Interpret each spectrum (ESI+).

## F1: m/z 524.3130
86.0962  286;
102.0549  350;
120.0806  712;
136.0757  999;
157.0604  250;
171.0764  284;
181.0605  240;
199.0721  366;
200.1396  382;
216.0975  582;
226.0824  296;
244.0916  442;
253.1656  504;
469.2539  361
Low-mass fragments fit 171.0764 C7H11N2O3+, 157.0604 C6H9N2O3+, 136.0757 C8H10NO+, 120.0806 C8H10N+, 102.0549 C4H8NO2+, 86.0962 C5H12N+. Often a marker: 136.0757 (tyrosine immonium), 120.0806 (phenylalanine immonium), 86.0962 (leucine or isoleucine immonium); isomers are possible. Elutes at 279 s.

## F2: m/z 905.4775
217.1336  221 = C13H17N2O+;
227.1025  501 = C10H15N2O4+;
245.1279  195 = C14H17N2O2+;
265.1534  106 = C12H19N5O2+•;
268.1653  148 = C13H22N3O3+;
326.1710  521;
471.2236  148;
491.2502  999;
492.2537  296;
570.2926  152;
735.3701  617 = C38H51N6O9+;
736.3734  264;
740.3968  121 = C37H54N7O9+;
905.4765  315 = C46H65N8O11+ (precursor)
[M+H]+ of C46H64N8O11; probably CC(NC(=O)C(N)C(C)C)C(=O)N1CCCC1C(=O)NC(Cc1ccccc1)C(=O)N1CCCC1C(=O)NC(CCC(=O)O)C(=O)NC(C(=O)NC(Cc1ccccc1)C(=O)O)C(C)C or a near isomer. Elutes at 283 s.
Chance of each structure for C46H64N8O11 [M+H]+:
CC(NC(=O)C(N)C(C)C)C(=O)N1CCCC1C(=O)NC(Cc1ccccc1)C(=O)N1CCCC1C(=O)NC(CCC(=O)O)C(=O)NC(C(=O)NC(Cc1ccccc1)C(=O)O)C(C)C 78%
something else 22%

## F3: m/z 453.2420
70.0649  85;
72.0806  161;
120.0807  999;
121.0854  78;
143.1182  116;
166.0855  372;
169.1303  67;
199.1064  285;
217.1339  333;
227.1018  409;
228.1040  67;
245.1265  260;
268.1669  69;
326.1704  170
Low-mass fragments fit 143.1182 C7H15N2O+, 120.0807 C8H10N+, 72.0806 C4H10N+, 70.0649 C4H8N+. Often a marker: 120.0807 (phenylalanine immonium); isomers are possible. Elutes at 283 s.

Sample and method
Source given for the study: food metagenome
MS platform: maXis
Preparation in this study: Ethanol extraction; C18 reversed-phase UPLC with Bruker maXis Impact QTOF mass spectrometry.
Extract: ethanol
Material: food
Method: C18 RP-UPLC, Bruker maXis Impact QTOF
Study: ONR - Human Diet - QTOF
MassIVE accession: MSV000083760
